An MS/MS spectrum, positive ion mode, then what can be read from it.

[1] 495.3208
[437.1893, 53]
[411.2511, 64] [C19H40O7P+]
[363.2198, 66]
[336.2167, 55]
[335.2141, 346]
[223.1340, 141]
[222.1308, 999] [C16H16N+]
[205.1053, 55]
[188.1476, 356]
[184.0762, 552] [C12H10NO+]
[166.0984, 65]
[165.0960, 56]
[135.1193, 46]
[130.0684, 170]
[121.1041, 52]
[86.0996, 67]
Identity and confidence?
Best ion formula, uncertain: C23H48N2O7P+. Another ion of the same compound would help confirm this. tR 6.5 min.

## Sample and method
Species: Mus musculus
Acquired on: impact
Preparation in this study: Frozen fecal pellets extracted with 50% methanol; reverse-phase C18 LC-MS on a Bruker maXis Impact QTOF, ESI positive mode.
Infection phase: post
Method: LC-MS C18 positive ESI, maXis Impact
Latitude and longitude as deposited: 32.84 N, 117.26 W
Treatment: Trypanosoma cruzi infection (CL+Luc)
Time: day 21 post-infection
Health: Chagas disease (infected)
Extract: 50% methanol
Material: feces
